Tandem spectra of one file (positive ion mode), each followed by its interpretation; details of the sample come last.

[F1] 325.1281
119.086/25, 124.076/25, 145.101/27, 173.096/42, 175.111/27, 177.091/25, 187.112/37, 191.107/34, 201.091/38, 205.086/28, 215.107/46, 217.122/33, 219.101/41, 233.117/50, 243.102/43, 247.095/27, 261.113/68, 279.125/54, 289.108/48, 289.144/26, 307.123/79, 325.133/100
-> Mass differences fit 2 H2O to 289.108, CH2O2 + H2O to 261.113. Small ions: 145.101 C11H13+, 124.076 C7H10NO+, 119.086 C9H11+. No formula scored well. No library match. RT 246 s.

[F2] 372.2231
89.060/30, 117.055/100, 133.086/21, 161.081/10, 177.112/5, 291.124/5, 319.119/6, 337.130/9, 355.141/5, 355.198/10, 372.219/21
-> Likely COC(=O)COCCOCCOCCOCCOCCOCCO (C15H30O9, [M+NH4]+). Likely class: Carboxylic acids and derivatives. RT 248 s.
Chance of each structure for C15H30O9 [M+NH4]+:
COC(=O)COCCOCCOCCOCCOCCOCCO 0.72
O=C(O)CCOCCOCCOCCOCCOCCOCCO 0.05
not listed 0.23

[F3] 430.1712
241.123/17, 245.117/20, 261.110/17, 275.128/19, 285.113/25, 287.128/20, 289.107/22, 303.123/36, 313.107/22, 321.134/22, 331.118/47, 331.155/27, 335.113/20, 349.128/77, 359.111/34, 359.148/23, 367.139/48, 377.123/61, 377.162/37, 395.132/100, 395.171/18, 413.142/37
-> C19H28NO10+; most likely C19H24O10 as [M+NH4]+. No structure assigned. RT 254 s.

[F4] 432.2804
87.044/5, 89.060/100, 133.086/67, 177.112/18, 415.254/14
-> Mass differences fit NH3 to 415.254. Likely Nonaethylene glycol, OCCOCCOCCOCCOCCOCCOCCOCCOCCO (C18H38O10, [M+NH4]+). RT 234 s.
Chance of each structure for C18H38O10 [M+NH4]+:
Nonaethylene glycol, OCCOCCOCCOCCOCCOCCOCCOCCOCCO 0.88
not listed 0.12

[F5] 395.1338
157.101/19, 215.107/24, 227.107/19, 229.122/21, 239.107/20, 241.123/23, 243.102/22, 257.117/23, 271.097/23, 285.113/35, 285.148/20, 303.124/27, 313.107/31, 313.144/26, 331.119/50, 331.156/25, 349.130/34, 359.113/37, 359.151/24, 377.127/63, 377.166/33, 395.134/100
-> Mass differences fit 2 H2O to 359.113. Assigned ions: 359.113 C19H19O7+, 313.107 C18H17O5+, 285.113 C17H17O4+, 271.097 C16H15O4+, 257.117 C16H17O3+, 215.107 C14H15O2+. C19H23O9+; most likely C19H22O9 as [M+H]+. No structure assigned. RT 244 s.

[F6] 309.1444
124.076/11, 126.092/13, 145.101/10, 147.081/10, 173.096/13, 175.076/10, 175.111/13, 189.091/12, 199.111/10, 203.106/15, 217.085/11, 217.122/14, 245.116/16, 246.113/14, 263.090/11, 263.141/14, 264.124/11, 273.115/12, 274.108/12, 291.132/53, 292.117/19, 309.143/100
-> Mass differences fit NH3 to 292.117, H2O + NH3 to 274.108, CH3NO to 264.124. Ion formula C15H21N2O5+; adduct and structure open. A better scan would help confirm this. RT 228 s.

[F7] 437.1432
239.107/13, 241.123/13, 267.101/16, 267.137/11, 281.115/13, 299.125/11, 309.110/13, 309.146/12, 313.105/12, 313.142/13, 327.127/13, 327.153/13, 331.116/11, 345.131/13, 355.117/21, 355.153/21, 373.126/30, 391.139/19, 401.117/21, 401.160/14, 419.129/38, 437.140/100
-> Reads as metal adduct ion. RT 258 s.

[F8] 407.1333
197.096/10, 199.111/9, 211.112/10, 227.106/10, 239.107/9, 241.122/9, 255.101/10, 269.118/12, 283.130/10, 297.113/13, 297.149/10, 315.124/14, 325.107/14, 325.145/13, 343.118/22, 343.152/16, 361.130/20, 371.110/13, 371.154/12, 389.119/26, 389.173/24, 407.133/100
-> Likely calcium adduct ion: CaC18H27N2O4S+. RT 250 s.

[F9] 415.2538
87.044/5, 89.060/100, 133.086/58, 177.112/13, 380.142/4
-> Likely Nonaethylene glycol, OCCOCCOCCOCCOCCOCCOCCOCCOCCO (C18H38O10, [M+H]+). Likely class: Organooxygen compounds. RT 235 s.
Chance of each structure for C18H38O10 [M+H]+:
Nonaethylene glycol, OCCOCCOCCOCCOCCOCCOCCOCCOCCO 0.88
not listed 0.12

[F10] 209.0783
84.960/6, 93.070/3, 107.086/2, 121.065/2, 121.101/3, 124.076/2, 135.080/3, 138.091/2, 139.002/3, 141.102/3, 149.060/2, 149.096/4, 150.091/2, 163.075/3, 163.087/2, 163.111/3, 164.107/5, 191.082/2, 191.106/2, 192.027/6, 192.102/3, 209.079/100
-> Ion formula probably C9H14NaO4+. This spectrum alone may not be enough to confirm it. RT 229 s.

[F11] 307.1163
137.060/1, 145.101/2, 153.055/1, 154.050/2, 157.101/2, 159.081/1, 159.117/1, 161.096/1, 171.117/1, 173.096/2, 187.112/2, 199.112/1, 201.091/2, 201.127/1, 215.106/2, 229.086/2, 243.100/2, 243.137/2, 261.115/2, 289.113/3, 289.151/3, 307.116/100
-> Mass differences fit CH2O2 + H2O to 243.100. Ion formula probably C14H20NaO6+. RT 243 s.

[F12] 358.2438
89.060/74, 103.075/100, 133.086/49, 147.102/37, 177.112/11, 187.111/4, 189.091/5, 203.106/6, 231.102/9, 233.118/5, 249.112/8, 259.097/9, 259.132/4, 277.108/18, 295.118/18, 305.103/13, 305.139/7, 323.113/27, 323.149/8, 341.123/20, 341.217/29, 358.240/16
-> Mass differences fit NH3 to 341.217. Assigned ions: 133.086 C6H13O3+, 103.075 C5H11O2+, 89.060 C4H9O2+. [M+NH4]+ of C15H32O8; a weak lead is COCCOCCOCCOCCOCCOCCOCCO or something close to it. Likely class: Organooxygen compounds. RT 241 s.
Chance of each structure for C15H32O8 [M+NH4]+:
COCCOCCOCCOCCOCCOCCOCCO 0.40
not listed 0.60

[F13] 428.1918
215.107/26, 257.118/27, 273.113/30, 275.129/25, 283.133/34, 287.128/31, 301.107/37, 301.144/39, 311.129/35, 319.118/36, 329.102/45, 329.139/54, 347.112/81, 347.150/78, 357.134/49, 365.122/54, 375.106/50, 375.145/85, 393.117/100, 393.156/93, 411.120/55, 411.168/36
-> Fragment formulas: 375.145 C20H23O7+, 347.112 C18H19O7+. C20H30NO9+; most likely C20H26O9 as [M+NH4]+. No structure assigned. RT 254 s.

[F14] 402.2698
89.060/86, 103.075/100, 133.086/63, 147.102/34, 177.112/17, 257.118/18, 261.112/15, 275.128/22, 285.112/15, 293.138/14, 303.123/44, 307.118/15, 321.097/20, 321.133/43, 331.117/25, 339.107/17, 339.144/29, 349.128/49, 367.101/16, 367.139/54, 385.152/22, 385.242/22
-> [M+NH4]+ of C17H36O9; a weak lead is COCCOCCOCCOCCOCCOCCOCCOCCO or something close to it. Much of the strong signal is not assigned to this ion. RT 258 s.

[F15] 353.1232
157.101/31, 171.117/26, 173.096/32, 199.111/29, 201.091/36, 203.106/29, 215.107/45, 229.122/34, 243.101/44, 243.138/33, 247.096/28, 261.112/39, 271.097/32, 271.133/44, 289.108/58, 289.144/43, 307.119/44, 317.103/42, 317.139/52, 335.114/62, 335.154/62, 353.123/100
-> Mass differences fit 2 H2O to 317.103, CH2O2 + H2O to 289.108. Main product ions: 289.108 C16H17O5+, 243.101 C15H15O3+, 215.107 C14H15O2+. C17H21O8+; most likely C17H20O8 as [M+H]+. No structure assigned. RT 251 s.

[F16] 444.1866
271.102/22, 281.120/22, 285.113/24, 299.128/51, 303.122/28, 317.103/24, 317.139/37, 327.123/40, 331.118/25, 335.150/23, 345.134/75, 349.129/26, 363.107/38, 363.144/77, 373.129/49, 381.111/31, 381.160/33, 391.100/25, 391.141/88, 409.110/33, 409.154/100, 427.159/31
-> Mass differences fit NH3 to 427.159. C20H30NO10+; most likely C20H26O10 as [M+NH4]+. No structure assigned. RT 253 s.

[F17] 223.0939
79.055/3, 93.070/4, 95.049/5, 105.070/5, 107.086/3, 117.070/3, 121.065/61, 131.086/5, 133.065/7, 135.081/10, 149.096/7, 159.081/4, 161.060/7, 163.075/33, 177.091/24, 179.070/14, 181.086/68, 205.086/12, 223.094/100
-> C10H16NaO4+; most likely C10H16O4 as [M+Na]+. No structure assigned. A better scan would help confirm this. RT 240 s.
Chance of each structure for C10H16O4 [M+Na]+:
Camphoric acid, CC1(C(=O)O)CCC(C(=O)O)C1(C)C 0.08
not listed 0.92

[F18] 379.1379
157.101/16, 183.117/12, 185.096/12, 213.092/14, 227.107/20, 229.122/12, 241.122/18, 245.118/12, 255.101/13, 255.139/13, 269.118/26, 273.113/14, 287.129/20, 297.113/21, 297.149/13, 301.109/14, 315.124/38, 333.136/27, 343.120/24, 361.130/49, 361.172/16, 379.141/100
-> Ion formula C19H23O8+; adduct and structure open. RT 242 s.

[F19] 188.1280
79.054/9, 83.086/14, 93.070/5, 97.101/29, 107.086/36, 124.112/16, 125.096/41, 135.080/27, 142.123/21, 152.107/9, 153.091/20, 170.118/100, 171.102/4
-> Mass differences fit H2O to 170.118, H2O + NH3 to 153.091, CH2O2 to 142.123, CH2O2 + H2O to 124.112. Tentatively 9-amino-9-oxononanoic acid, NC(=O)CCCCCCCC(=O)O (C9H17NO3, [M+H]+). Likely class: Fatty Acyls. RT 246 s.
Chance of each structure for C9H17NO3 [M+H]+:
9-amino-9-oxononanoic acid, NC(=O)CCCCCCCC(=O)O 0.53
8-amino-7-oxononanoic acid, CC(N)C(=O)CCCCCC(=O)O 0.07
8-amino-2-methyl-8-oxooctanoic acid, CC(CCCCCC(N)=O)C(=O)O 0.05
not listed 0.35

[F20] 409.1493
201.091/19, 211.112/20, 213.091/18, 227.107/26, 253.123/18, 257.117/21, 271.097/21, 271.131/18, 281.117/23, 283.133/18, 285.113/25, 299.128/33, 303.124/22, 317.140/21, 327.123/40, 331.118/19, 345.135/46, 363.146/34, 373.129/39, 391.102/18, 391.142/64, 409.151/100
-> Mass differences fit 2 H2O to 373.129. Ion formula C20H25O9+; adduct and structure open. RT 245 s.

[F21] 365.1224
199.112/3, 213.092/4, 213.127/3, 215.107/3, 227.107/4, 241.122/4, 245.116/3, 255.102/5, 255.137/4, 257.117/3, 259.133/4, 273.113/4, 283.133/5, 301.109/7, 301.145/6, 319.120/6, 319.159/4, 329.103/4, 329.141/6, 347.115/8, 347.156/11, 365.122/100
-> Ion formula probably C18H21O8+. RT 242 s.

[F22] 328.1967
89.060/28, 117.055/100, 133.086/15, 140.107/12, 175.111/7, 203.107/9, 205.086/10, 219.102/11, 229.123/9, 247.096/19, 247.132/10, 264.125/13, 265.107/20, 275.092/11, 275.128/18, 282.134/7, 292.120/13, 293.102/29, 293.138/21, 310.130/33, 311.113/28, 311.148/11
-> [M+NH4]+ of C13H26O8; a weak lead is COC(=O)COCCOCCOCCOCCOCCO or something close to it. Much of the strong signal is not assigned to this ion. RT 231 s.

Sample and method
Source given for the study: environmental samples
Mass spectrometer: Q Exactive
Material: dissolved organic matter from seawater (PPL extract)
Extract: solid phase extraction (PPL), methanol
Method: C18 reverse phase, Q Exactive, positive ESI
Dataset: Lab ETNP 2017 and 2018
MassIVE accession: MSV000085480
